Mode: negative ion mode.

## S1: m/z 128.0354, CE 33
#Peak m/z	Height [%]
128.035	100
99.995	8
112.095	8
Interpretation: Composition C5H6NO3-; not identified further. This ion alone may not settle the call. It comes off at 454 s.

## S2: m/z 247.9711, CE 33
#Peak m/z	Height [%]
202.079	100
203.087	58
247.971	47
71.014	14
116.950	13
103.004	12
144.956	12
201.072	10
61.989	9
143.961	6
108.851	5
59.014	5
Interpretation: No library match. No formula scored well. Fragments with one fitting formula: 103.004 C3H3O4-, 71.014 C3H3O2-. It comes off at 458 s.

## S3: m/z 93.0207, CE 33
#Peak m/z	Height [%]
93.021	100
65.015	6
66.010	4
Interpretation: C3HN4-; most likely C3H2N4 as [M-H]-. No structure assigned. It comes off at 452 s.

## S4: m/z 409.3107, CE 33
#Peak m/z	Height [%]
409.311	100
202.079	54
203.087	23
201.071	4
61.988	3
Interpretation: Tentative composition C28H41O2-. It comes off at 451 s.

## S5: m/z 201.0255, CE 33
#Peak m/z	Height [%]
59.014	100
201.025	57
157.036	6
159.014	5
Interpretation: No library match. Ranked ion formulas (unconfirmed): C5H13O4S2- 0.09. It comes off at 456 s.

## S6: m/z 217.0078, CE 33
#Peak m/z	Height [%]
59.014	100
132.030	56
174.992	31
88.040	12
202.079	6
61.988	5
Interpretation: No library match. No formula scored well. The spectrum may be mixed. It comes off at 456 s.

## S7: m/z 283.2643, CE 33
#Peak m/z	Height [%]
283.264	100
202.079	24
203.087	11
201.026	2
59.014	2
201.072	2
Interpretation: C18H35O2-; most likely C18H36O2 as [M-H]-. No structure assigned. It comes off at 461 s.

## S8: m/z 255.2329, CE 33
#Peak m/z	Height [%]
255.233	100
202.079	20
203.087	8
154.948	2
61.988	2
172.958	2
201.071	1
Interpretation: C16H31O2-; most likely C16H32O2 as [M-H]-. No structure assigned. It comes off at 461 s.

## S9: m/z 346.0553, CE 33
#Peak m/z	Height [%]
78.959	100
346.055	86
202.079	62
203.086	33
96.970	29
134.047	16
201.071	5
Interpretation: [M-H]- of C10H14N5O7P; best candidate, uncertain: adenosine 5'-monophosphate, Nc1ncnc2c1ncn2C1OC(COP(=O)(O)O)C(O)C1O. Confidence 0.52. It comes off at 455 s.
Chance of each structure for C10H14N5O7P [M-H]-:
  adenosine 5'-monophosphate, Nc1ncnc2c1ncn2C1OC(COP(=O)(O)O)C(O)C1O: 52%
  3'-AMP, Nc1ncnc2c1ncn2C1OC(CO)C(OP(=O)(O)O)C1O: 6%
  2'-Adenylic acid, Nc1ncnc2c1ncn2C1OC(CO)C(O)C1OP(=O)(O)O: 5%
  9-(5-O-phosphono-ribofuranosyl)-9H-purin-2-amine, Nc1ncc2ncn(C3OC(COP(=O)(O)O)C(O)C3O)c2n1: 4%
  other: 33%
Fragment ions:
  78.959 O3P-
  96.970 H2O4P-
  134.047 C5H4N5-
  346.055 C10H13N5O7P- (precursor)

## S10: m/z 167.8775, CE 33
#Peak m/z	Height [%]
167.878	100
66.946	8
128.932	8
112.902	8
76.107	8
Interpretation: Reads as inorganic or metal-containing ion. Confidence 0.65. It comes off at 459 s.

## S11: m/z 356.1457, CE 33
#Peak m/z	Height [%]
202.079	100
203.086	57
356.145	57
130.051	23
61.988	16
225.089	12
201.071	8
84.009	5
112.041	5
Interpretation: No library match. Ranked ion formulas (unconfirmed): C17H27NO3PS- 0.43; C24H19FNO- 0.13. Fragments with one fitting formula: 130.051 C5H8NO3-, 112.041 C5H6NO2-, 84.009 C3H2NO2-. It comes off at 460 s.

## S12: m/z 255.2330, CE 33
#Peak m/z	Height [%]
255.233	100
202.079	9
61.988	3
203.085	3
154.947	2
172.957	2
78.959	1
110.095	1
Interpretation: Composition C16H31O2-; not identified further. It comes off at 456 s.

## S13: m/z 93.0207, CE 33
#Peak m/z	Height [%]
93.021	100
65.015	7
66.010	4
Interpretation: C3HN4-; most likely C3H2N4 as [M-H]-. No structure assigned. It comes off at 458 s.

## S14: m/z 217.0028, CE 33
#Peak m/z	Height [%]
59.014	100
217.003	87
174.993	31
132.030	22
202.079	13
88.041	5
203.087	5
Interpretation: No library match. No formula scored well. Mass differences fit C2H2O to 174.993. Fragments with one fitting formula: 59.014 C2H3O2-. It comes off at 461 s.

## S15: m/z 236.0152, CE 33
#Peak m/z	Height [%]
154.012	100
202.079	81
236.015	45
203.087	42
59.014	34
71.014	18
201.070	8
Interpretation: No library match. No formula scored well. It comes off at 455 s.

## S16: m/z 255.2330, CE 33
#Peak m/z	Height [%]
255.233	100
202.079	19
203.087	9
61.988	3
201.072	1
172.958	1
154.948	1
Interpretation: Composition C16H31O2-; not identified further. It comes off at 449 s.

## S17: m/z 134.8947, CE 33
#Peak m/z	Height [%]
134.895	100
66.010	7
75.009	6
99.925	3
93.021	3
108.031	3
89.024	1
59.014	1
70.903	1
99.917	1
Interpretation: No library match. No formula scored well. It comes off at 451 s.

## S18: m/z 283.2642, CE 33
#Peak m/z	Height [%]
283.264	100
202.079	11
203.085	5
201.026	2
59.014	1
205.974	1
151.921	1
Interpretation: C18H35O2-; most likely C18H36O2 as [M-H]-. No structure assigned. It comes off at 456 s.

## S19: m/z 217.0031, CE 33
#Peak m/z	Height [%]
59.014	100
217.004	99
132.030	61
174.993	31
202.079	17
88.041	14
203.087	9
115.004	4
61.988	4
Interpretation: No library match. No formula scored well. Mass differences fit C2H2O to 174.993. Fragments with one fitting formula: 59.014 C2H3O2-. It comes off at 455 s.

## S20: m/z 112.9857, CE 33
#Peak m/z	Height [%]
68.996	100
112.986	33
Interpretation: [M-H]- of C2HF3O2; best candidate, uncertain: Trifluoroacetic acid, O=C(O)C(F)(F)F. Class: Carboxylic acids and derivatives. Confidence 0.57. It comes off at 456 s.
Chance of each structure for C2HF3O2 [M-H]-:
  Trifluoroacetic acid, O=C(O)C(F)(F)F: 57%
  other: 43%
Fragment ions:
  68.996 CF3- loss of CO2
  112.986 C2F3O2- (precursor)

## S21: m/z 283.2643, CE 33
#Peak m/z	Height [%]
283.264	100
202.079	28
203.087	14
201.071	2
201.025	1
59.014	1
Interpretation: Composition C18H35O2-; not identified further. It comes off at 450 s.

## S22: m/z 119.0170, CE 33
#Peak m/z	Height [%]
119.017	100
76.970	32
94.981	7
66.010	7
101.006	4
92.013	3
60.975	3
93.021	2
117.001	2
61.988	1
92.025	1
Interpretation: Reads as inorganic or metal-containing ion. This scan alone may not settle the call. Confidence 0.78. It comes off at 451 s.

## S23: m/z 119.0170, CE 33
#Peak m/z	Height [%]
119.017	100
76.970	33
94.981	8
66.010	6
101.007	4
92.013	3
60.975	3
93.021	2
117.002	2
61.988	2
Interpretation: Reads as inorganic or metal-containing ion. This scan alone may not settle the call. Confidence 0.78. It comes off at 457 s.

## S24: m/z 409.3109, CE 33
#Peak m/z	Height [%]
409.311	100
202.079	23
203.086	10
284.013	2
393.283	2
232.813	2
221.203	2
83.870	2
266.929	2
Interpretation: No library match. Ranked ion formulas (unconfirmed): C28H41O2- 0.84. The first would be C28H42O2 as [M-H]-. It comes off at 457 s.

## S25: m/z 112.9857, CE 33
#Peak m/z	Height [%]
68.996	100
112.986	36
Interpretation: [M-H]- of C2HF3O2; best candidate, uncertain: Trifluoroacetic acid, O=C(O)C(F)(F)F. Confidence 0.57. It comes off at 450 s.
Chance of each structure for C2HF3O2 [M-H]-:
  Trifluoroacetic acid, O=C(O)C(F)(F)F: 57%
  other: 43%
Fragment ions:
  68.996 CF3- loss of CO2
  112.986 C2F3O2- (precursor)

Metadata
MS platform: Thermo Orbitrap Exploris 120
Study design: Tests whether loss of TIGAR in intestinal epithelium changes glycolysis and pentose phosphate pathway metabolites in mouse colon. Colon tissue from floxed control and epithelium-specific TIGAR knockout mice was compared with and without DSS-induced colitis, 3 mice per group.
Run type: pooled QC
Sample metadata: chromatography: HILIC; ACQUITY UPLC BEH Amide (150 x 2.1 mm, 1.7 μm); material: Colon
Study: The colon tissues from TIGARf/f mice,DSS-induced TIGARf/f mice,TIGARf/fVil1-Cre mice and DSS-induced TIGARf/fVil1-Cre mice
